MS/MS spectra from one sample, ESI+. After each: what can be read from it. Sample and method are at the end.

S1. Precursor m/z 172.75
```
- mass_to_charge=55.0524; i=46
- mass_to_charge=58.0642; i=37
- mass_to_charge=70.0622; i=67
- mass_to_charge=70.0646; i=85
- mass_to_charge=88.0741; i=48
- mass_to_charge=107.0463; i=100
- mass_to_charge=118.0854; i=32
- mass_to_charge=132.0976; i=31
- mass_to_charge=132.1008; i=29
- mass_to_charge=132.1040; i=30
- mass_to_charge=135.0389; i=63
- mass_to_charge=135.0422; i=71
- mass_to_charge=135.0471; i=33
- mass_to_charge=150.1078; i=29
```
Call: Not annotated. Observed at 30 s.

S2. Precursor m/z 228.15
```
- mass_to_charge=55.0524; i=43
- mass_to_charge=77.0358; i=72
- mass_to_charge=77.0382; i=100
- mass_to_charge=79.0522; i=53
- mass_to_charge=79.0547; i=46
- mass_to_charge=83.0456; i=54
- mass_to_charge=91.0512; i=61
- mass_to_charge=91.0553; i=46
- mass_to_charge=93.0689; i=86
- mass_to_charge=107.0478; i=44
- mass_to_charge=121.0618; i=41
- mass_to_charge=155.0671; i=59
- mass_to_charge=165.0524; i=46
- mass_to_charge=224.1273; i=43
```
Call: Fragments with one fitting formula: 79.0547 C6H7+, 77.0382 C6H5+. Observed at 31 s.

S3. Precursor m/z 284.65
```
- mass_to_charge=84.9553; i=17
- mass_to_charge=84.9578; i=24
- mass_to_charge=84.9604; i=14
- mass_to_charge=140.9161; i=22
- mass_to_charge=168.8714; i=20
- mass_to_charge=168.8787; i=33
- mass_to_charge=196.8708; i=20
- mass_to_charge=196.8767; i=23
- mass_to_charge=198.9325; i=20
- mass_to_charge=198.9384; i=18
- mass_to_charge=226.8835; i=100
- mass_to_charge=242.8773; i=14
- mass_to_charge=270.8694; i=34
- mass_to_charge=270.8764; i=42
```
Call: Reads as inorganic or metal-containing ion. A better scan would help confirm this. Observed at 85 s.

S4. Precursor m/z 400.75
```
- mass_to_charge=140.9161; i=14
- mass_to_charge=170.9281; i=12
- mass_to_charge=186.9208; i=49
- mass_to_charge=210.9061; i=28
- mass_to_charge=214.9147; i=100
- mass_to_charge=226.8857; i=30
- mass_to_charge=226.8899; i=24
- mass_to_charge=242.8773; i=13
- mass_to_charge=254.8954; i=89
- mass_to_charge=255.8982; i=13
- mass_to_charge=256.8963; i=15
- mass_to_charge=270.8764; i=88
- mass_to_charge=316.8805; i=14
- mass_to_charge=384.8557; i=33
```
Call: Reads as inorganic or metal-containing ion. Observed at 85 s.

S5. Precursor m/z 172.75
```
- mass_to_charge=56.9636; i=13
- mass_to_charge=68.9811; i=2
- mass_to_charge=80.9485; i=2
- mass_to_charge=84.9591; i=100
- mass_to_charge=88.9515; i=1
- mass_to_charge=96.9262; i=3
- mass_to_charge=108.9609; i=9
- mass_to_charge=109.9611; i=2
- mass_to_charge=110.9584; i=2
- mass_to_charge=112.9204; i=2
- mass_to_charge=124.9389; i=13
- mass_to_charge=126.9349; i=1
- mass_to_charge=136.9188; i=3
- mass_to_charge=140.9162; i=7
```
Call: Reads as inorganic or metal-containing ion. Observed at 90 s.

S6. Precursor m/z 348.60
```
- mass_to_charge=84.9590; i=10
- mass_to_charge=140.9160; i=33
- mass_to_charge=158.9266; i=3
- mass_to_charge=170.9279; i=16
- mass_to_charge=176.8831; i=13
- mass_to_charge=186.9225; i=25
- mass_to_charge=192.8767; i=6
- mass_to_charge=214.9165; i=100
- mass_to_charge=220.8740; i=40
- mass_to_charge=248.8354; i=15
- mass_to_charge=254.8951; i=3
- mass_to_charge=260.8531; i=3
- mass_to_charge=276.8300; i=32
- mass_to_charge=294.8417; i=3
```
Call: Reads as inorganic or metal-containing ion. Observed at 91 s.

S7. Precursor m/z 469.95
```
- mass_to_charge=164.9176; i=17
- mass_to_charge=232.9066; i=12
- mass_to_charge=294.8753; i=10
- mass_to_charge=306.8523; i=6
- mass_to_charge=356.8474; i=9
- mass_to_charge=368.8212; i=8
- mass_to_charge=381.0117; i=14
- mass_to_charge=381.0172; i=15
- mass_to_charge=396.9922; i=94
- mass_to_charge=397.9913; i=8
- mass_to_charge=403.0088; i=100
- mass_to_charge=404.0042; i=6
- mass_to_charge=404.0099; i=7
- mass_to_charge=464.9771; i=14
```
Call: Reads as inorganic or metal-containing ion. A better scan would help confirm this. Observed at 96 s.

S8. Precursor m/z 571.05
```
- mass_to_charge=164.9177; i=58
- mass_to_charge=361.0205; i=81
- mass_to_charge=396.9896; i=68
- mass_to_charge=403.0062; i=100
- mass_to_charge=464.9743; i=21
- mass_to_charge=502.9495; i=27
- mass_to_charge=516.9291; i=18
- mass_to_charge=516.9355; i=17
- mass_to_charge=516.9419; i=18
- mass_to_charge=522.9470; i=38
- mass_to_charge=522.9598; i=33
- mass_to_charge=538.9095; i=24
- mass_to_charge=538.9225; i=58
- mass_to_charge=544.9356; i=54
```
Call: Reads as inorganic or metal-containing ion. A better scan would help confirm this. Observed at 100 s.

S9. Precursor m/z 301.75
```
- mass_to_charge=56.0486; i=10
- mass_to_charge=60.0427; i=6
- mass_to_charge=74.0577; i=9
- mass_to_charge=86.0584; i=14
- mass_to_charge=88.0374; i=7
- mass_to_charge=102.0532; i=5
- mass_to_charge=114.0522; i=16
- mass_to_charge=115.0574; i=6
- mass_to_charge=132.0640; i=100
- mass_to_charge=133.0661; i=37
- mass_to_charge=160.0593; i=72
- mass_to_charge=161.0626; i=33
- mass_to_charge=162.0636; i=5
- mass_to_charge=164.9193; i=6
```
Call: Reads as inorganic or metal-containing ion. A better scan would help confirm this. Observed at 102 s.

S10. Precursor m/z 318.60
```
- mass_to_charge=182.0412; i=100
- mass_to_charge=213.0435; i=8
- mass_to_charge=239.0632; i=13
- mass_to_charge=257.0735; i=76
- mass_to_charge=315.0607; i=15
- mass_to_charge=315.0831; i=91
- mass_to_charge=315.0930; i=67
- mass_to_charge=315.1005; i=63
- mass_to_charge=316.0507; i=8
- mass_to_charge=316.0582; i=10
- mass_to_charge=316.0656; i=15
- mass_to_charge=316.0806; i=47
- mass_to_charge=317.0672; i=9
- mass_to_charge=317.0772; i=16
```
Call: Reads as inorganic or metal-containing ion. A better scan would help confirm this. Observed at 103 s.

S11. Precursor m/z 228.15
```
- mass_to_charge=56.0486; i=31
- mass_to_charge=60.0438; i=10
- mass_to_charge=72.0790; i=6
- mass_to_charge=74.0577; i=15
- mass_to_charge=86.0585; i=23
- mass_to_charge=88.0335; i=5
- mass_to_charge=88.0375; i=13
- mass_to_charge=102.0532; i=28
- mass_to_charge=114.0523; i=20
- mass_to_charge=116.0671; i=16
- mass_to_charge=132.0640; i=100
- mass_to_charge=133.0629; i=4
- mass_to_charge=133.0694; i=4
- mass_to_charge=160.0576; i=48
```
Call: Reads as inorganic or metal-containing ion. A better scan would help confirm this. Observed at 105 s.

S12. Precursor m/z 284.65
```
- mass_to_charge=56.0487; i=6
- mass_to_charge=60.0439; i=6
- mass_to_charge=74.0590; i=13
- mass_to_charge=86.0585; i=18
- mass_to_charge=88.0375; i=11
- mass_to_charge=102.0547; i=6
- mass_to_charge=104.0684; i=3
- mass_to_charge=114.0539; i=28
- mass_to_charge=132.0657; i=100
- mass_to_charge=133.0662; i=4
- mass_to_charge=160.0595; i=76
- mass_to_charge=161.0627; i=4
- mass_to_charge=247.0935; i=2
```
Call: No confident match or formula. Observed at 114 s.

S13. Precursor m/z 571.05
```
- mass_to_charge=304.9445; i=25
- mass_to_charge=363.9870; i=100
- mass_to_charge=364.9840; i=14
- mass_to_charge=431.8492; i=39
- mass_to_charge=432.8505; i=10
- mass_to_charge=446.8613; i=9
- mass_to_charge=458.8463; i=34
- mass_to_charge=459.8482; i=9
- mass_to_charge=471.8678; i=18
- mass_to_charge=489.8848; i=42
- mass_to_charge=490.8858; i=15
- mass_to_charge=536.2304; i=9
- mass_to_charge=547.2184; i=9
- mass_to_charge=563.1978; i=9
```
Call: Reads as inorganic or metal-containing ion. Observed at 155 s.

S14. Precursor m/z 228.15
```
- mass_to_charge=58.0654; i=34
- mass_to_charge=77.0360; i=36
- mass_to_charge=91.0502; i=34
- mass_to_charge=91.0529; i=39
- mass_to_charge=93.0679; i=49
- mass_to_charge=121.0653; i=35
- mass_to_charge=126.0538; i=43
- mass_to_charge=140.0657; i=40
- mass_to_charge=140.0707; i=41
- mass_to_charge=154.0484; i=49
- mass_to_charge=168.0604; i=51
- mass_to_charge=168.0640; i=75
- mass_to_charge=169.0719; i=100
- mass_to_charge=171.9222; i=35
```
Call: Fragments with one fitting formula: 58.0654 C3H8N+. Observed at 157 s.

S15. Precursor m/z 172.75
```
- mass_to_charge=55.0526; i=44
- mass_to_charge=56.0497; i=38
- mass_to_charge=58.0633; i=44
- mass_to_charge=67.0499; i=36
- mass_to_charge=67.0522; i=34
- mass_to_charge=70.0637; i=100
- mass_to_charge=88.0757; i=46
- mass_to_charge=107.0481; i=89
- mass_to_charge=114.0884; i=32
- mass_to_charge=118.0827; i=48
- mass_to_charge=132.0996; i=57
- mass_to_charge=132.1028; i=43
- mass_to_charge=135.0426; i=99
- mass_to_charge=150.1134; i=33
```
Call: Unassigned. Observed at 196 s.

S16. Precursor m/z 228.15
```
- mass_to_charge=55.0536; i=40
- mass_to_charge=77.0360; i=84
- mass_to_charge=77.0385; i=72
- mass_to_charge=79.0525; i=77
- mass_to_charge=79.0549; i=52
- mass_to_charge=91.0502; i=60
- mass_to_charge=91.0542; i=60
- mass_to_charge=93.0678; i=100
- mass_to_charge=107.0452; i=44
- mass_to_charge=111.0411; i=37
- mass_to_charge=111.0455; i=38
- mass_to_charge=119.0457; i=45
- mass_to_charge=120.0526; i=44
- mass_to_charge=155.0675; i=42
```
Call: Fragments with one fitting formula: 91.0542 C7H7+, 77.0385 C6H5+. Commonly read as 91.0542 (benzyl or tropylium), though other structures fit. Observed at 265 s.

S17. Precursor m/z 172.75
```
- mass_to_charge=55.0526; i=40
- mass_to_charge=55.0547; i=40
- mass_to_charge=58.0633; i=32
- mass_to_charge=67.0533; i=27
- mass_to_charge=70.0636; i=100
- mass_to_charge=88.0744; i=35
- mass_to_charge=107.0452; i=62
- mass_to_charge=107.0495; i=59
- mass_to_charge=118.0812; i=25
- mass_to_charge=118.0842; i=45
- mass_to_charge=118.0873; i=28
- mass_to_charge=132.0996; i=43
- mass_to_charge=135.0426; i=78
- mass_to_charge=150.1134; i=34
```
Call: Unassigned. Observed at 266 s.

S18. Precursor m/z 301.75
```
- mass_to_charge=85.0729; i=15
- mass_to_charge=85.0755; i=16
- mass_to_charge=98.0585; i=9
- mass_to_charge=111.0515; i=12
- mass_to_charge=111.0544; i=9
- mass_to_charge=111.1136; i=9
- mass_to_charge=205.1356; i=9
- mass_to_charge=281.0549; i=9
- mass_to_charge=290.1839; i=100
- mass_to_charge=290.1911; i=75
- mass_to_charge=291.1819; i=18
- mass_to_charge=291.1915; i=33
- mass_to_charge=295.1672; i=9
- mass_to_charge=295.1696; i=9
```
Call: Unknown. Observed at 304 s.

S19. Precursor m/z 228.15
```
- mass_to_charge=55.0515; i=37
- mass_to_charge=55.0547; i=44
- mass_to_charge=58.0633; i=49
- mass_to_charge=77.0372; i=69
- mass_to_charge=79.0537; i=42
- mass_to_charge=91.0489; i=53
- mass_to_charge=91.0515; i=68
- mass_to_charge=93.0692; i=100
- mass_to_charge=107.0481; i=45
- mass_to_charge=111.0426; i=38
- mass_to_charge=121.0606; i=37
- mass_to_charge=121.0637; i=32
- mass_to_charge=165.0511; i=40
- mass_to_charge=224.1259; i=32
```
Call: Fragments with one fitting formula: 55.0547 C4H7+. Observed at 331 s.

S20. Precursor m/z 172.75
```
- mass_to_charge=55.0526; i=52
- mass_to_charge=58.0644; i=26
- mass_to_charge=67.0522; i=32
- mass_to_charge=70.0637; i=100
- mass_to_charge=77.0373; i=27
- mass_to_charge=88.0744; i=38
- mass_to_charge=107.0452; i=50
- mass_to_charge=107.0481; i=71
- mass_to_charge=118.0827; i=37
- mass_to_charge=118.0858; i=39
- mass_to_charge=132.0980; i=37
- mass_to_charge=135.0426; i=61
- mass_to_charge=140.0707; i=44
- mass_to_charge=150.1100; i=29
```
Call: No confident match or formula. Observed at 346 s.

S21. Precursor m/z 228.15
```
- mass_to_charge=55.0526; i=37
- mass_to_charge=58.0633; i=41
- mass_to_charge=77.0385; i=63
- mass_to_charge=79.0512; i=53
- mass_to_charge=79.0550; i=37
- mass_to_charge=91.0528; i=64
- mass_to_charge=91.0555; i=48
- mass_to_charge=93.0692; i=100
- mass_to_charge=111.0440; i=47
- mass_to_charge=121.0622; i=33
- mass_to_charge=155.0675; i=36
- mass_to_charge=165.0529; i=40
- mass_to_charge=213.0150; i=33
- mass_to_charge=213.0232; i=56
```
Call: Fragments with one fitting formula: 77.0385 C6H5+. Observed at 358 s.

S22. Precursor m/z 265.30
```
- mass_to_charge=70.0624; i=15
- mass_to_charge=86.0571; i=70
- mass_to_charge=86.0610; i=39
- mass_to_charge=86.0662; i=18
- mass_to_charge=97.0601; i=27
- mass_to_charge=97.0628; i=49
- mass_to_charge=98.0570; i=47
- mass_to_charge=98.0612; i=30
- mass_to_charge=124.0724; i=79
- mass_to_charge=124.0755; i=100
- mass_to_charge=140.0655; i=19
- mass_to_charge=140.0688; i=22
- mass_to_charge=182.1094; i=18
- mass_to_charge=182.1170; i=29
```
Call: No confident match or formula. Observed at 378 s.

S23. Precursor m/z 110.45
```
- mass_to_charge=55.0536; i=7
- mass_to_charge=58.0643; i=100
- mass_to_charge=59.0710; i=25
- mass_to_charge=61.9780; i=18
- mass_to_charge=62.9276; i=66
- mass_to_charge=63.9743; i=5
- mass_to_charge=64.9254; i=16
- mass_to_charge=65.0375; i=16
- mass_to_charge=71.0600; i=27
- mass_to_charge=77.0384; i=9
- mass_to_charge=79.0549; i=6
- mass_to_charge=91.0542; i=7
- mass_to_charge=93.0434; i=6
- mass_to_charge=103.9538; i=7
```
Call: Unassigned. Observed at 406 s.

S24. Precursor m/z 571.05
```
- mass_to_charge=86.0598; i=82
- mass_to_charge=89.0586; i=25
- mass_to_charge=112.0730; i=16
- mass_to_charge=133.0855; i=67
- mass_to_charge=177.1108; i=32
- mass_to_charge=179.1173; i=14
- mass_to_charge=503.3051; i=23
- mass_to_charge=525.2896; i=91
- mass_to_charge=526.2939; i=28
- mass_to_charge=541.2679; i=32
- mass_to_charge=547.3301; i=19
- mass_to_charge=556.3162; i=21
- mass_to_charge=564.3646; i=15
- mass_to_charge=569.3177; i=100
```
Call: Reads as inorganic or metal-containing ion. A better scan would help confirm this. Observed at 412 s.

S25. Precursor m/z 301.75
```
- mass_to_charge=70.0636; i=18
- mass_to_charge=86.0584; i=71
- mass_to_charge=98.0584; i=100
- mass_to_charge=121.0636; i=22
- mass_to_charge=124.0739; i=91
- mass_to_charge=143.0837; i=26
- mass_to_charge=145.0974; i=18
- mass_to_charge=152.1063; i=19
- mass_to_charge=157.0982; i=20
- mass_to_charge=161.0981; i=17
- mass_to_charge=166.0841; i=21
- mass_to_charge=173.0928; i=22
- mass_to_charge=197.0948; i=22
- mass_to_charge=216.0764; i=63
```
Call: Unassigned. Observed at 418 s.

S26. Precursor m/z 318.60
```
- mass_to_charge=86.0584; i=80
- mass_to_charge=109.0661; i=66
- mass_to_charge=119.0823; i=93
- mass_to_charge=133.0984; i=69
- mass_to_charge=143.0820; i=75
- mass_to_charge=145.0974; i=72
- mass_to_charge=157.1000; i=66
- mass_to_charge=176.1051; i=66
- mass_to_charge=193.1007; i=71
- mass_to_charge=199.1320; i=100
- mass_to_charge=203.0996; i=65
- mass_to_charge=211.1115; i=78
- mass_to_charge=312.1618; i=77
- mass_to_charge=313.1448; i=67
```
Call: Reads as inorganic or metal-containing ion. A better scan would help confirm this. Observed at 418 s.

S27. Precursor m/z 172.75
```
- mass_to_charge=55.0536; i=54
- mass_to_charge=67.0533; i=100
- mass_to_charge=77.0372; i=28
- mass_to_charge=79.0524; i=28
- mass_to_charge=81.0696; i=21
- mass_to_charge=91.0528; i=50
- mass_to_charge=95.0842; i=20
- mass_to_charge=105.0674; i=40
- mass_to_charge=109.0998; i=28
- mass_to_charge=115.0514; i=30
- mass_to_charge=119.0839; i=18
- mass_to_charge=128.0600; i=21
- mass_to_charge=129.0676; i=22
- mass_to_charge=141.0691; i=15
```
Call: No confident match or formula. Observed at 420 s.

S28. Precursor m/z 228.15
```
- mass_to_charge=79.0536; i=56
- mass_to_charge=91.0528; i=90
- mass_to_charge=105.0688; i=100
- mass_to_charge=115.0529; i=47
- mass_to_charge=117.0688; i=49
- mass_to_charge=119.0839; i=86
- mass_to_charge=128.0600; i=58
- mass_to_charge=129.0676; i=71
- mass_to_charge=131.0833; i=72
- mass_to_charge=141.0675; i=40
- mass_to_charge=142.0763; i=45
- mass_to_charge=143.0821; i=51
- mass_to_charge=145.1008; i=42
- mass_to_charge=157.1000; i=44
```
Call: Not annotated. Observed at 425 s.

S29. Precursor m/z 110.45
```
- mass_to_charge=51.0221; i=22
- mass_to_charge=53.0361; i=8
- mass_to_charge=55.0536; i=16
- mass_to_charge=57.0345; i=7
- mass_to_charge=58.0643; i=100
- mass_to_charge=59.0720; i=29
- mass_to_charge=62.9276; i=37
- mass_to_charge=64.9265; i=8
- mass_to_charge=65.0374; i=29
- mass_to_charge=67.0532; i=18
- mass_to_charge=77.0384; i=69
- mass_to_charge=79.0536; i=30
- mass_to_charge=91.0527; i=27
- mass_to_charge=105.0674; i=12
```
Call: No annotation. Observed at 444 s.

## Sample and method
Organism listed for the study: Water
Study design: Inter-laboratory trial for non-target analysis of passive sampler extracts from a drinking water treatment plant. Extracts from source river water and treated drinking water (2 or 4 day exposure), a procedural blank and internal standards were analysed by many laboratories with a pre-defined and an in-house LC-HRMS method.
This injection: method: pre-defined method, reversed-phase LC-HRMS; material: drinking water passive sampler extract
